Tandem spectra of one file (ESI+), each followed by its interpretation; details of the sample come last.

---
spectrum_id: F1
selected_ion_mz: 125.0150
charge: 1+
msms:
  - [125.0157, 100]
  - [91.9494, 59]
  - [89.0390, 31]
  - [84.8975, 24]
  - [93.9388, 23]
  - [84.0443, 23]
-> Ion formula C7H6Cl+; adduct and structure open. Possibly formed in the source. tR 335 s. Energy setting: 53.

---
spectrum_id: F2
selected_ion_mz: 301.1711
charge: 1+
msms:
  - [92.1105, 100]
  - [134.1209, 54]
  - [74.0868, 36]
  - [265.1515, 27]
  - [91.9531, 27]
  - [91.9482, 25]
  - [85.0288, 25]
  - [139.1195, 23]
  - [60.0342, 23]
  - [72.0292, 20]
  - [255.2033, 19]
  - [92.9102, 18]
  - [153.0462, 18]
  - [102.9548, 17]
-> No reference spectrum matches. No formula scored well. Mass differences fit 2 H2O to 265.1515, C6H10O5 to 139.1195. tR 342 s. Energy setting: 53.

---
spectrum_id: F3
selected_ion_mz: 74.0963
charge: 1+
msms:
  - [74.0966, 100, "C4H12N+ precursor"]
  - [58.0656, 11, "C3H8N+ loss of CH4"]
  - [59.0734, 8]
  - [69.2780, 4]
  - [59.1875, 4]
  - [59.5335, 4]
  - [52.8604, 3]
-> Ion formula C4H12N+; adduct and structure open. Class: Organonitrogen compounds. tR 339 s. Energy setting: 53.
Structure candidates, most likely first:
  Tetramethylammonium, C[N+](C)(C)C as [M]+, p=0.30
  N,N-Dimethylethylamine, CCN(C)C as [M+H]+, p=0.09
  something else, p=0.61

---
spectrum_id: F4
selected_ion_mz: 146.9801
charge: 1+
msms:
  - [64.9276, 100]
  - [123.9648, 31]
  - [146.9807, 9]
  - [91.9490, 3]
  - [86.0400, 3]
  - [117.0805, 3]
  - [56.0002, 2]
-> Reads as inorganic or metal-containing ion. tR 332 s. Energy setting: 53.

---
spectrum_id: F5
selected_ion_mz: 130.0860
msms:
  - [84.0446, 100, "C4H6NO+ loss of C2H6O"]
  - [84.0810, 43, "C5H10N+ loss of CH2O2"]
  - [71.0130, 35, "C3H3O2+ loss of C3H9N"]
  - [56.0500, 32, "C3H6N+ loss of C3H6O2"]
  - [85.0399, 31]
  - [57.0703, 27, "C4H9+ loss of C2H3NO2"]
  - [110.0531, 20]
-> Tentatively Pipecolic acid, O=C(O)C1CCCCN1 (C6H11NO2, [M+H]+). Class: Carboxylic acids and derivatives. The spectrum may be mixed. tR 329 s. Energy setting: 53.
Structure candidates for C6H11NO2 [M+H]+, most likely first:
  Pipecolic acid, O=C(O)C1CCCCN1, p=0.60
  something else, p=0.40

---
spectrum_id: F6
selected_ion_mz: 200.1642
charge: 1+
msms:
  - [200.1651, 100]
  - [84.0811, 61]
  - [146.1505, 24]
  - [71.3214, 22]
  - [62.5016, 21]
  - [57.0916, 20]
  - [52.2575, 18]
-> Ion formula C11H22NO2+; adduct and structure open. A better scan would help confirm this. tR 336 s. Energy setting: 53.

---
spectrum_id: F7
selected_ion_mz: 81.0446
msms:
  - [54.0343, 100, "C3H4N+ loss of HCN"]
  - [81.0449, 49, "C4H5N2+ precursor"]
  - [53.9979, 20]
  - [66.2646, 4]
-> Likely formula C4H4N2 ([M+H]+, ion C4H5N2+). tR 341 s. Energy setting: 53.
Structure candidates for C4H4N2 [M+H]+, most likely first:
  Pyrimidine, c1cncnc1, p=0.29
  Pyridazine, c1ccnnc1, p=0.07
  Pyrazine, c1cnccn1, p=0.07
  something else, p=0.57

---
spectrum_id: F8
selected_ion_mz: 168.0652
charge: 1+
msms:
  - [150.0552, 100, "C8H8NO2+ loss of H2O"]
  - [127.0127, 94]
  - [94.0655, 57, "C6H8N+ loss of C2H2O3"]
  - [89.0389, 35, "C7H5+ loss of CH5NO3"]
  - [67.0545, 33, "C5H7+ loss of C3H3NO3"]
  - [168.0658, 17, "C8H10NO3+ precursor"]
  - [122.0608, 16, "C7H8NO+ loss of CH2O2"]
  - [53.0391, 14, "C4H5+ loss of C4H5NO3"]
  - [90.0466, 13, "C7H6+•"]
  - [100.9974, 11]
  - [91.9491, 10]
  - [65.0390, 9, "C5H5+ loss of C3H5NO3"]
  - [63.0230, 8, "C5H3+ loss of C3H7NO3"]
-> Likely Pyridoxal, Cc1ncc(CO)c(C=O)c1O (C8H9NO3, [M+H]+). Class: Pyridines and derivatives. tR 329 s. Energy setting: 53.
Structure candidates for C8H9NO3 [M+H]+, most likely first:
  Pyridoxal, Cc1ncc(CO)c(C=O)c1O, p=0.75
  something else, p=0.25

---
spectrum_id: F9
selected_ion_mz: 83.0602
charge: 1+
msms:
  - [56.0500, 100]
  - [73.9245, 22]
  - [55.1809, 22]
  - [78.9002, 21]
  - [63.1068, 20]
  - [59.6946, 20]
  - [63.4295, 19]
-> Likely formula C4H6N2 ([M+H]+, ion C4H7N2+). tR 345 s. Energy setting: 53.

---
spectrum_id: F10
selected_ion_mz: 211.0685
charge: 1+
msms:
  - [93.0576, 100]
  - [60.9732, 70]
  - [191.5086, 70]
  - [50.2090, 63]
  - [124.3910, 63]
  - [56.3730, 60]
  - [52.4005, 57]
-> Ion formula C7H12N2NaO4+; adduct and structure open. This ion alone may not settle the call. Some main peaks are unassigned, so the spectrum may be mixed. tR 328 s. Energy setting: 53.

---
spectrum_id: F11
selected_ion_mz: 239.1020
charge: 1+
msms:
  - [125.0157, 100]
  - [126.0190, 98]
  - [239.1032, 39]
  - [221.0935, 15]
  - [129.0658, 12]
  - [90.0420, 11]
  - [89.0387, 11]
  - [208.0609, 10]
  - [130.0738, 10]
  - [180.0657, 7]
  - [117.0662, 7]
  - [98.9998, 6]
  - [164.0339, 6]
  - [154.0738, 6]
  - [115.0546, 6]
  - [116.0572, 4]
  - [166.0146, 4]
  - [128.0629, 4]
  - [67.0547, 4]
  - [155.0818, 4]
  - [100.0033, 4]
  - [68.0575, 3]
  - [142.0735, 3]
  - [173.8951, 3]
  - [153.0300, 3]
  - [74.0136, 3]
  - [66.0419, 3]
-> Ion formula C13H17ClNO+; adduct and structure open. The selected precursor is its M+1 isotope peak. tR 325 s. Energy setting: 53.

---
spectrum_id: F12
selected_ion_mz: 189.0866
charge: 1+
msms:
  - [84.0446, 100, "C4H6NO+ loss of C3H7NO3"]
  - [130.0502, 53, "C5H8NO3+ loss of C2H5NO"]
  - [58.9954, 14]
  - [56.0500, 13, "C3H6N+ loss of C4H7NO4"]
  - [148.0427, 7]
  - [83.0605, 4]
  - [129.0660, 3]
  - [85.0107, 2]
  - [154.0777, 2]
-> [M+H]+ of C7H12N2O4; a weak lead is Aceglutamide, CC(=O)NC(CCC(N)=O)C(=O)O or something close to it. Class: Carboxylic acids and derivatives. tR 325 s. Energy setting: 53.
Structure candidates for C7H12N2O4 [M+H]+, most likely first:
  Aceglutamide, CC(=O)NC(CCC(N)=O)C(=O)O, p=0.48
  something else, p=0.52

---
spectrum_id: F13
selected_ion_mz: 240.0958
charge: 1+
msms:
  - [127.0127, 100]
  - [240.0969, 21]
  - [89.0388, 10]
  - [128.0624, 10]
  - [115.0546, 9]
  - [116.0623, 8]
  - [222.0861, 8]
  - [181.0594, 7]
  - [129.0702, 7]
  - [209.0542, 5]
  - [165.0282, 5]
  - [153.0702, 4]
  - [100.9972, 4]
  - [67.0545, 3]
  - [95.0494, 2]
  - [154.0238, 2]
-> Ion formula C13H17ClNO+; adduct and structure open. The selected precursor is its M+2 isotope peak. tR 325 s. Energy setting: 53.

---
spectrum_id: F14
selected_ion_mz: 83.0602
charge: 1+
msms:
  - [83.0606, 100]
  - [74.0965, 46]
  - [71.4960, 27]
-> Ion formula C4H7N2+; adduct and structure open. A better scan would help confirm this. tR 345 s. Energy setting: 53.

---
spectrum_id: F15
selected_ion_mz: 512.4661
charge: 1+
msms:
  - [85.0286, 100, "C4H5O2+"]
  - [512.4694, 54, "C31H62NO4+ precursor"]
  - [91.9511, 15]
  - [84.0812, 14, "C5H10N+"]
  - [271.7614, 10]
  - [108.9141, 9]
  - [60.0811, 9, "C3H10N+"]
  - [488.8439, 8]
  - [216.2493, 8]
  - [172.1658, 8]
  - [348.9687, 8]
  - [57.0338, 7, "C3H5O+"]
-> Ion formula C31H62NO4+; adduct and structure open. Class: Fatty Acyls. A better scan would help confirm this. tR 326 s. Energy setting: 53.

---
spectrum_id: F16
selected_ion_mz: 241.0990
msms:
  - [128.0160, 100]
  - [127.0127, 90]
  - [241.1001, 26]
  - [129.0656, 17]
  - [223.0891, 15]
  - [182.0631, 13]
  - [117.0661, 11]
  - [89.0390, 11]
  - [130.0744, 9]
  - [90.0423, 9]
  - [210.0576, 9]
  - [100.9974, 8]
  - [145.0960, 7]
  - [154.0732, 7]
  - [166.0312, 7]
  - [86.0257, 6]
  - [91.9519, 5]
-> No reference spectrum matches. No formula scored well. Mass differences fit H2O to 223.0891. tR 329 s. Energy setting: 53.

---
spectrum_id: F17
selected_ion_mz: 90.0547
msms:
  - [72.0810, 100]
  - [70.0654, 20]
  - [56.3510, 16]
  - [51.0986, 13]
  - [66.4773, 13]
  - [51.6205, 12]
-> Ion formula C3H8NO2+; adduct and structure open. Some main peaks are unassigned, so the spectrum may be mixed. tR 339 s. Energy setting: 53.

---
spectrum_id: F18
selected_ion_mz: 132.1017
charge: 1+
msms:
  - [86.0965, 100, "C5H12N+ loss of CH2O2"]
  - [86.0064, 30]
  - [58.9953, 21]
  - [56.9010, 20]
-> Likely formula C6H13NO2 ([M+H]+, ion C6H14NO2+). Class: Carboxylic acids and derivatives. tR 338 s. Energy setting: 53.
Structure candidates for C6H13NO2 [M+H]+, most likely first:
  Isoleucine, CCC(C)C(N)C(=O)O, p=0.27
  Leucine, CC(C)CC(N)C(=O)O, p=0.05
  something else, p=0.68

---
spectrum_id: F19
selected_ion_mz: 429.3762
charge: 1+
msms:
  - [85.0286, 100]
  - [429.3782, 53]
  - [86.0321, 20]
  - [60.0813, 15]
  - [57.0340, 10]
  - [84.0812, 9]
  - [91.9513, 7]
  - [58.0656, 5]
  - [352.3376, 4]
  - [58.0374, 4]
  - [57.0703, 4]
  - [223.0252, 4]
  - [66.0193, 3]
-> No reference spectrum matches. No formula scored well. tR 342 s. Energy setting: 53.

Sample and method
Organism or sample type: Rattus norvegicus
Instrument: Thermo Q Exactive Orbitrap
Dose: 15 mg/kg/day
Material: serum
Health: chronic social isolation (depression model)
Treatment: fluoxetine
Time: 3 weeks treatment
This injection: group: Chronic social isolation
Project: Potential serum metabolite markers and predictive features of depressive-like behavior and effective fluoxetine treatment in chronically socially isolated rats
